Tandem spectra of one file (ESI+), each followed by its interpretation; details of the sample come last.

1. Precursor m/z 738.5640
strong (>30%): 738.5643 [C44H77NNaO6+ precursor]
weak (<5%): 90.9758 414.2976 436.2819 [C26H39NNaO3+] 454.2928 [C26H41NNaO4+] 455.2946 474.3395 663.5460 664.5380 669.4209 675.4960 679.5316 [C44H71O5+ loss of H6NNaO] 701.5079 702.5173 720.5520 [C44H75NNaO5+ loss of H2O] 721.5579 [C44H76NNaO5+•] 735.4927
Tentatively CCCCCCCCCCCCCCCCCC(=O)OC1CCC2(C)C(CCC3C2CC(O)C2(C)C(C(C)CCC(=O)NCC(=O)O)CCC32)C1 or a related isomer (C44H77NO6, [M+Na]+). Class: Steroids and steroid derivatives. This ion alone may not settle the call. Elutes at 645 s.

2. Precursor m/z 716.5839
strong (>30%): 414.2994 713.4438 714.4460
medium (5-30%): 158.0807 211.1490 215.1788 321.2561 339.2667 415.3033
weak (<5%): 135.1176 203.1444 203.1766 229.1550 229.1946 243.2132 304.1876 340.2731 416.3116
Ion formula probably C44H78NO6+. This scan alone may not settle the call. Much of the strong signal is not assigned to this ion. Elutes at 645 s.

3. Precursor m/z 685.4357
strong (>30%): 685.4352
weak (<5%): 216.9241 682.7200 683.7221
The ion is C42H63NaO4P+. This ion alone may not settle the call. Elutes at 650 s.

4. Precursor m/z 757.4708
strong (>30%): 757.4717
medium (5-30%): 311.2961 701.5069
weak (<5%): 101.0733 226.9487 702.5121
Ion formula probably C38H70NaO13+. This ion alone may not settle the call. Elutes at 654 s.

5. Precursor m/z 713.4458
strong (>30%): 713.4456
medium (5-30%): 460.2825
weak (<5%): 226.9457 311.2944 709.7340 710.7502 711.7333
Ion formula probably C36H66NaO12+. This ion alone may not settle the call. Elutes at 657 s.

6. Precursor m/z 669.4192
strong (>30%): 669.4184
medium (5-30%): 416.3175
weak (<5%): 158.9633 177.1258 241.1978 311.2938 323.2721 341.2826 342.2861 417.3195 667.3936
The ion is C34H62NaO11+. This ion alone may not settle the call. Elutes at 658 s.

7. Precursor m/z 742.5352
strong (>30%): 742.5353 [C39H78NNaO8P+ precursor]
medium (5-30%): 460.2807 461.2816
weak (<5%): 216.9224 474.3354 [C25H49NO5P+] 475.3441 701.5120 [C39H74O8P+ loss of H4NNa] 740.4927
Ion formula probably C39H78NNaO8P+. This scan alone may not settle the call. Elutes at 658 s.

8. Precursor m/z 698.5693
strong (>30%): 323.2726 [C24H35+] 341.2853 416.3149 [C26H42NO3+] 417.3210
medium (5-30%): 76.0396 [C2H6NO2+] 90.9780 145.0999 [C11H13+] 149.1319 [C11H17+] 159.1159 [C12H15+] 163.1484 [C12H19+] 177.1232 189.1656 213.1599 215.1800 [C16H23+] 241.1949 [C18H25+] 324.2802 [C24H36+•] 342.2874 355.0721
Tentatively CCCCCCCCC=CCCCCCCCC(=O)OC1CCC2(C)C(CCC3C2CCC2(C)C(C(C)CCC(=O)NCC(=O)O)CCC32)C1 or a related isomer (C44H75NO5, [M+H]+). Elutes at 662 s.
Ranked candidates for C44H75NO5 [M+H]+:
  CCCCCCCCC=CCCCCCCCC(=O)OC1CCC2(C)C(CCC3C2CCC2(C)C(C(C)CCC(=O)NCC(=O)O)CCC32)C1 (0.63)
  not listed (0.37)

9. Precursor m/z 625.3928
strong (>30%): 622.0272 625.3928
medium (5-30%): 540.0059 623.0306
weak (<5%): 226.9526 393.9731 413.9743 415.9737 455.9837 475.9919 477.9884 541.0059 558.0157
Ion formula probably C32H58NaO10+. This ion alone may not settle the call. Much of the strong signal is not assigned to this ion. Elutes at 670 s.

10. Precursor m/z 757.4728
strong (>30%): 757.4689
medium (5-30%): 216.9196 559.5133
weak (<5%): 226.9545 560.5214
Ion formula probably C39H70N2O10P+. This scan alone may not settle the call. Elutes at 676 s.

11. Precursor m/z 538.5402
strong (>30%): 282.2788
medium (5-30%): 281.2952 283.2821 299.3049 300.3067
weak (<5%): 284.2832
Likely formula C34H68N2O2 ([M+H]+, ion C34H69N2O2+). The selected precursor is its M+1 isotope peak. Elutes at 677 s.

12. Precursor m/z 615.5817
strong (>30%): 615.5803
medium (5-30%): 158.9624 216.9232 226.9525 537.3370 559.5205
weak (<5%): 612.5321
Likely inorganic or metal-containing ion. Elutes at 692 s.

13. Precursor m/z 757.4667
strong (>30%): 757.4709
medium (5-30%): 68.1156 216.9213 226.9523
Ion formula probably C38H70NaO13+. This ion alone may not settle the call. Elutes at 693 s.

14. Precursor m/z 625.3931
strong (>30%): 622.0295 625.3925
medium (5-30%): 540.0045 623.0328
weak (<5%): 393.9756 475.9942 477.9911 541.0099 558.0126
Ion formula probably C32H58NaO10+. This ion alone may not settle the call. Elutes at 701 s.

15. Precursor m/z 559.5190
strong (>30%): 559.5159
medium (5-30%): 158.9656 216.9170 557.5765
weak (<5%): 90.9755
Likely inorganic or metal-containing ion. This scan alone may not settle the call. Elutes at 709 s.

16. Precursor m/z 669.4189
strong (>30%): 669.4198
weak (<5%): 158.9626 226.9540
The ion is C34H62NaO11+. This ion alone may not settle the call. Elutes at 722 s.

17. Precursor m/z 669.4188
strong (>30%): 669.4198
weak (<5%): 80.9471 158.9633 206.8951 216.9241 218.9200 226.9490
Ion formula probably C34H62NaO11+. This ion alone may not settle the call. Elutes at 724 s.

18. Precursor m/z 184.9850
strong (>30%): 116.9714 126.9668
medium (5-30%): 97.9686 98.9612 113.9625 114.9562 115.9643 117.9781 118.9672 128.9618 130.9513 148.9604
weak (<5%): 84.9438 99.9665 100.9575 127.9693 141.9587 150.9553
Likely inorganic or metal-containing ion. Elutes at 733 s.

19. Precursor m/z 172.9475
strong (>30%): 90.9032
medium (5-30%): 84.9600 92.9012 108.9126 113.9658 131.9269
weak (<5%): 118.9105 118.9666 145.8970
Likely inorganic or metal-containing ion. Elutes at 735 s.

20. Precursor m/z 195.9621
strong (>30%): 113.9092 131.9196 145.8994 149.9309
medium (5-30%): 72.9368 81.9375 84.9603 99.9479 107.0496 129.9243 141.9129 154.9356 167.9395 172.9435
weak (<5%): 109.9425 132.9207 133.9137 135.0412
Likely inorganic or metal-containing ion. Elutes at 739 s.

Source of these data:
Source: Homo sapiens
Acquired on: maXis
Study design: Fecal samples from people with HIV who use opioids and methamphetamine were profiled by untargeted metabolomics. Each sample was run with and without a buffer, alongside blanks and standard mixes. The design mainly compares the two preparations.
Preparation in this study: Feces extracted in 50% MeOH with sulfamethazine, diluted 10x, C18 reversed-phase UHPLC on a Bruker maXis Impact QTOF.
Material: feces
Extract: 50% methanol
Clinical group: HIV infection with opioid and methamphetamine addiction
Treatment: with buffer
Method: C18 RP-UHPLC, Bruker maXis Impact
Project: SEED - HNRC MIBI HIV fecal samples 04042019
Keywords: CMI, SEED, HIV, fecal, Human
